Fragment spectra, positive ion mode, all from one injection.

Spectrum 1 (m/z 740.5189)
57.0701/57[C4H9+] 67.0542/159[C5H7+] 69.0699/95[C5H9+] 71.0855/50[C5H11+] 81.0698/159[C6H9+] 83.0854/71[C6H11+] 93.0697/43[C7H9+] 95.0854/173[C7H11+]
97.1010/47[C7H13+] 109.1010/166[C8H13+] 120.9659/40 121.1010/44[C9H13+] 123.1167/56[C9H15+] 262.2524/53[C18H32N+] 306.2785/999[C20H36NO+] 307.2819/146
337.2729/378[C21H37O3+] 338.2768/63 467.3721/245[C28H51O5+] 551.5022/62[C35H67O4+] 599.5020/168[C39H67O4+] 600.5054/56
Call: Likely formula C41H74NO8P ([M+H]+, ion C41H75NO8P+). Class: Glycerophospholipids. Elutes at 574 s.
Ranked candidates for C41H74NO8P [M+H]+: LNAPE 18:2/N-18:2, CCCCCC=CCC=CCCCCCCCC(=O)NCCOP(=O)(O)OCC(O)COC(=O)CCCCCCCC=CCC=CCCCCC, p=0.30; none of these, p=0.70

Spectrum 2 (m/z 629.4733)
67.0542/79[C5H7+] 69.0699/53[C5H9+] 71.0855/57[C5H11+] 81.0697/112[C6H9+] 93.0697/49[C7H9+] 95.0853/88[C7H11+] 99.0802/63[C6H11O+] 107.0854/39[C8H11+]
109.1010/54[C8H13+] 249.1456/426[C13H22NaO3+] 293.2105/285[C18H29O3+] 294.2140/36 303.2288/82[C18H32NaO2+] 317.2080/64[C18H30NaO3+] 349.2341/851[C19H34NaO4+] 350.2372/105
629.4738/999[C37H66NaO6+ precursor]
Call: Tentative composition C37H66NaO6+. Elutes at 580 s.
Ranked candidates for C37H66O6 [M+Na]+: muricin I, CCCCCC=CCCC(O)C(O)CCCCC(O)C1CCC(CCCCCCCCCCCCC2=CC(C)OC2=O)O1, p=0.07; none of these, p=0.93

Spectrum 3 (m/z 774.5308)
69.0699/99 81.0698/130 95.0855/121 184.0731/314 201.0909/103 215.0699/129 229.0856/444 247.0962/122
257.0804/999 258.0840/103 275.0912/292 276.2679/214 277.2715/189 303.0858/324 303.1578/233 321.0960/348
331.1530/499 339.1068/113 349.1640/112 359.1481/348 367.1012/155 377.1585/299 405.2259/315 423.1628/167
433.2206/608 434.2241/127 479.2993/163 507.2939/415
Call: Small ions: 95.0855 C7H11+, 81.0698 C6H9+, 69.0699 C5H9+. Formula: undetermined. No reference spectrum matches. Elutes at 579 s.

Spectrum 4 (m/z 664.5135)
55.0545/84[C4H7+] 62.0602/119 67.0542/214[C5H7+] 69.0699/115[C5H9+] 71.0854/138[C5H11+] 81.0698/261[C6H9+] 83.0853/103[C6H11+] 93.0698/102[C7H9+]
95.0854/220[C7H11+] 97.1010/101[C7H13+] 99.0803/128[C6H11O+] 107.0854/94[C8H11+] 109.1010/125[C8H13+] 121.1010/92[C9H13+] 125.0959/81[C8H13O+] 181.1042/100
238.1797/140[C14H24NO2+] 275.2024/74 293.2118/999 294.2137/113 306.2784/71[C20H36NO+] 308.2938/99[C20H38NO+] 311.2029/221 337.2729/509[C21H37O3+]
367.2472/190[C21H35O5+] 496.2688/77 629.4758/252[C39H65O6+ (H2O + NH3 lost)] 630.4797/80
Call: Likely formula C39H66O7 ([M+NH4]+, ion C39H70NO7+). A better scan would help confirm this. Elutes at 578 s.

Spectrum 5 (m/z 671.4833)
55.0544/28[C4H7+] 57.0701/40[C4H9+] 67.0543/52[C5H7+] 69.0699/84[C5H9+] 71.0855/33[C5H11+] 81.0698/71[C6H9+] 83.0853/63[C6H11+] 93.0698/29[C7H9+]
95.0854/67[C7H11+] 97.1011/54[C7H13+] 107.0854/25[C8H11+] 109.1010/52[C8H13+] 111.1166/37[C8H15+] 121.1011/25[C9H13+] 123.1166/22[C9H15+] 135.1167/23[C10H15+]
164.0702/21 182.0810/63 227.1275/33[C12H19O4+] 238.1800/26 315.2290/22[C19H32NaO2+] 319.2236/75[C18H32NaO3+] 333.2034/52[C18H30NaO4+] 335.2183/78[C18H32NaO4+]
375.2496/61[C21H36NaO4+] 391.2431/49 408.2740/50 671.4834/999[C39H68NaO7+ precursor]
Call: Likely formula C39H68O7 ([M+Na]+, ion C39H68NaO7+). Elutes at 578 s.

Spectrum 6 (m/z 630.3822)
55.0544/36[C4H7+] 67.0543/101[C5H7+] 69.0699/62[C5H9+] 71.0855/77[C5H11+] 79.0541/40[C6H7+] 81.0697/141[C6H9+] 83.0854/49[C6H11+] 93.0698/62[C7H9+]
95.0854/120[C7H11+] 97.1010/36[C7H13+] 99.0803/62[C6H11O+] 107.0854/58[C8H11+] 109.1010/76[C8H13+] 119.0853/32[C9H11+] 121.1008/39[C9H13+] 123.1166/36[C9H15+]
133.1010/37[C10H13+] 135.1165/40[C10H15+] 147.1167/36[C11H15+] 275.2001/60[C18H27O2+] 277.2159/29[C18H29O2+] 293.2104/281[C18H29O3+] 294.2137/65 349.2346/41
351.2503/65 602.3887/38[C30H53N5NaO6+ (CO lost)] 613.4814/33 630.3825/999[C31H53N5NaO7+ precursor]
Call: Likely formula C31H53N5O7 ([M+Na]+, ion C31H53N5NaO7+). This ion alone may not settle the call. Elutes at 575 s.

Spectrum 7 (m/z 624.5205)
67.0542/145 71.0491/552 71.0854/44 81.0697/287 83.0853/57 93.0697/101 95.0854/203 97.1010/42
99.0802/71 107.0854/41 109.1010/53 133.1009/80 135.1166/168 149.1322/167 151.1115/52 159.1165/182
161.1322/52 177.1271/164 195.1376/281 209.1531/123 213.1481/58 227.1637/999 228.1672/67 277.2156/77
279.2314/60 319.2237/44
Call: Small ions: 161.1322 C12H17+, 159.1165 C12H15+, 151.1115 C10H15O+, 149.1322 C11H17+, 135.1166 C10H15+, 133.1009 C10H13+, 109.1010 C8H13+, 99.0802 C6H11O+, 95.0854 C7H11+, 93.0697 C7H9+, 83.0853 C6H11+, 81.0697 C6H9+, 71.0491 C4H7O+, 67.0542 C5H7+. Candidate ion formulas, none certain: C37H70NO6+, score 0.38. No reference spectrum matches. Elutes at 580 s.

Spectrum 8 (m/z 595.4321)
95.0854/39[C7H11+] 114.0549/51 194.1173/66 282.2786/98 315.1923/290[C18H28NaO3+] 317.2079/883[C18H30NaO3+] 318.2115/79 319.2232/49[C18H32NaO3+]
595.4319/999[C36H60NaO5+ precursor]
Call: Likely formula C36H60O5 ([M+Na]+, ion C36H60NaO5+). Elutes at 575 s.

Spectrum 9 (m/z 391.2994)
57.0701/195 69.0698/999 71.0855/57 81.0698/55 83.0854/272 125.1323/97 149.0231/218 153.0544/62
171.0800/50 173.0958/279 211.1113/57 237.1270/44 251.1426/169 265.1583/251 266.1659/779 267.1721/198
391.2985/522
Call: Small ions: 153.0544 C8H9O3+, 125.1323 C9H17+, 83.0854 C6H11+, 81.0698 C6H9+, 71.0855 C5H11+, 69.0698 C5H9+, 57.0701 C4H9+. Candidate ion formulas, none certain: C28H39O+, score 0.39. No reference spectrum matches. Elutes at 579 s.

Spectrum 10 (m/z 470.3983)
57.0701/223[C4H9+] 69.0699/999[C5H9+] 72.0807/223 81.0699/100[C6H9+] 83.0854/281[C6H11+] 84.0443/136 95.0856/111[C7H11+] 107.0490/93[C7H7O+]
109.1010/92[C8H13+] 123.1165/74[C9H15+] 125.1321/211[C9H17+] 131.0849/128[C10H11+] 155.0853/234[C12H11+] 157.1009/230[C12H13+] 163.1112/167[C11H15O+] 171.0763/246
195.1164/76[C15H15+] 205.1251/132 209.1329/110[C16H17+] 214.1072/78 249.1635/278[C19H21+] 250.1686/82 251.1790/834[C19H23+] 299.2685/96
375.3033/302[C28H39+ (C3H13NO2 lost)] 393.3145/633[C28H41O+ (C3H11NO lost)] 394.3175/104 407.3296/120[C29H43O+ (C2H9NO lost)]
Call: Tentative composition C31H52NO2+. Elutes at 578 s.

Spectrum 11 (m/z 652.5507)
57.0701/220[C4H9+] 67.0543/481[C5H7+] 69.0699/272[C5H9+] 71.0490/566[C4H7O+] 71.0855/212[C5H11+] 74.0963/999[C4H12N+] 81.0698/780[C6H9+] 83.0853/274[C6H11+]
86.0598/204[C4H8NO+] 93.0697/326[C7H9+] 95.0854/635[C7H11+] 97.1011/295[C7H13+] 107.0852/283[C8H11+] 109.1009/417[C8H13+] 119.0854/202[C9H11+] 121.1010/338[C9H13+]
123.1164/196[C9H15+] 135.1166/351[C10H15+] 149.1322/222[C11H17+] 159.1164/218[C12H15+] 161.1321/122[C12H17+] 177.1273/223[C12H17O+] 195.1381/267[C12H19O2+] 227.1636/958[C13H23O3+]
238.1793/303[C14H24NO2+] 277.2151/293[C18H29O2+] 317.2081/241 495.2647/120
Call: Tentative composition C39H74NO6+. This ion alone may not settle the call. Elutes at 582 s.

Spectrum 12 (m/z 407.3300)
57.0701/177[C4H9+] 69.0698/999[C5H9+] 81.0697/105[C6H9+] 83.0853/285[C6H11+] 95.0853/96[C7H11+] 107.0853/53[C8H11+] 109.1010/98[C8H13+] 121.1010/50[C9H13+]
125.1322/111[C9H17+] 154.0495/309 155.0851/272[C12H11+] 157.1008/243[C12H13+] 183.1164/95[C14H15+] 195.1165/174[C15H15+] 197.1321/144[C15H17+] 209.1320/210[C16H17+]
210.1121/248 211.1476/60[C16H19+] 221.1319/72[C17H17+] 223.1476/57[C17H19+] 237.1632/57[C18H21+] 249.1633/151[C19H21+] 251.1788/640[C19H23+] 252.1821/81
291.2097/50[C22H27+] 305.2252/74[C23H29+] 375.3035/253[C28H39+ (CH4O lost)] 407.3313/142[C29H43O+ precursor]
Call: Tentative composition C29H43O+. Elutes at 575 s.
Ranked candidates for C29H46O3 [M+H-2H2O]+: COC1C=C2C(=CCC3(C)C2CCC3C(C)C=CC(C)C(C)C)C2(C)CCC(O)CC12O, p=0.17; none of these, p=0.83

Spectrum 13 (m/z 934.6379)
83.0489/290[C5H7O+] 107.0489/222[C7H7O+ hydroxybenzyl] 149.0593/211[C9H9O2+] 159.0800/48[C11H11O+] 163.1112/531[C11H15O+] 205.1217/87[C13H17O2+] 219.1737/528[C15H23O+ (*Cc1cc(C(C)(C)C)c(O)c(C(C)(C)C)c1)] 267.1219/64[C14H19O5+]
365.1944/59[C20H29O6+] 415.1736/999[C23H27O7+] 416.1770/116 471.2360/736[C27H35O7+] 472.2396/100 527.2987/757[C31H43O7+] 528.3021/129 563.2252/230
581.2361/225[C32H37O10+] 583.3608/102[C35H51O7+] 619.2870/178 637.2981/241[C36H45O10+] 638.3018/46 639.4227/62[C39H59O7+] 675.3489/187 676.3533/45
693.3600/146[C40H53O10+] 731.4121/188 732.4163/50 749.4218/46
Call: Likely CC(C)(C)c1cc(CCC(=O)OCC(CO)(COC(=O)CCc2cc(C(C)(C)C)c(O)c(C(C)(C)C)c2)COC(=O)CCc2cc(C(C)(C)C)c(O)c(C(C)(C)C)c2)cc(C(C)(C)C)c1O (C56H84O10, [M+NH4]+). Elutes at 576 s.
Ranked candidates for C56H84O10 [M+NH4]+: CC(C)(C)c1cc(CCC(=O)OCC(CO)(COC(=O)CCc2cc(C(C)(C)C)c(O)c(C(C)(C)C)c2)COC(=O)CCc2cc(C(C)(C)C)c(O)c(C(C)(C)C)c2)cc(C(C)(C)C)c1O, p=0.75; none of these, p=0.25

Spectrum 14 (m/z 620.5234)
57.0701/69[C4H9+] 59.0493/180[C3H7O+] 62.0602/312[C2H8NO+] 67.0543/206[C5H7+] 69.0698/95[C5H9+] 81.0697/375[C6H9+] 83.0853/113[C6H11+] 93.0697/111[C7H9+]
95.0853/311[C7H11+] 107.0852/77[C8H11+] 109.1010/205[C8H13+] 121.1008/101[C9H13+] 123.1167/162[C9H15+] 135.1167/81[C10H15+] 137.1325/67[C10H17+] 147.1165/81[C11H15+]
238.1797/999[C14H24NO2+] 239.1835/170 256.1907/110[C14H26NO3+] 277.2155/156[C18H29O2+] 279.2314/364[C18H31O2+] 308.2939/730[C20H38NO+] 309.2987/135 320.2575/200[C20H34NO2+]
321.2613/99 326.3047/130[C20H40NO2+] 338.2672/66[C20H36NO3+] 579.3015/128
Call: Tentative composition C38H70NO5+. A better scan would help confirm this. Elutes at 581 s.

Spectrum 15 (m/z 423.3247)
69.0698/108[C5H9+] 81.0697/383[C6H9+] 93.0697/56[C7H9+] 95.0853/174[C7H11+] 107.0853/60[C8H11+] 109.1010/149[C8H13+] 121.1009/81[C9H13+] 123.1165/73[C9H15+]
135.1166/62[C10H15+] 137.1322/60[C10H17+] 149.1322/91[C11H17+] 164.0829/111[C10H12O2+•] 165.0907/999[C10H13O2+] 166.0940/42 191.1063/45[C12H15O2+] 203.1063/122[C13H15O2+]
203.1790/49[C15H23+] 205.1219/195[C13H17O2+] 231.1376/42[C15H19O2+] 323.1168/74 351.1118/89 382.1538/535 383.1571/114 423.3240/87[C29H43O2+ precursor]
Call: Tentative composition C29H43O2+. Elutes at 576 s.
Ranked candidates: Vatiquinone, CC(C)=CCCC(C)=CCCC(C)=CCCC(C)(O)CCC1=C(C)C(=O)C(C)=C(C)C1=O as [M+H-H2O]+, p=0.27; CC(C)=CCCC(C)=CC=CC(C)=CCCC1(C)CCc2c(C)c(O)c(C)c(C)c2O1 as [M+H]+, p=0.12; CC(C=CC1C(C)CCCC1(C)C)=CC=CC1(C)CCc2c(C)c(O)c(C)c(C)c2O1 as [M+H]+, p=0.04; none of these, p=0.57

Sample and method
Study organism: Alternaria
Mass spectrometer: Q Exactive
Study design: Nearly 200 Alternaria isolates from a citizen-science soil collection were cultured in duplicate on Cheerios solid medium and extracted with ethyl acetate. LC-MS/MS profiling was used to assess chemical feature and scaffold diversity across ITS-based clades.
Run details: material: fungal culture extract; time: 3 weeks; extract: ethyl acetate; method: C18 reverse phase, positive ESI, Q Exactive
Title: Chemical and Genetic Fungal Diversity
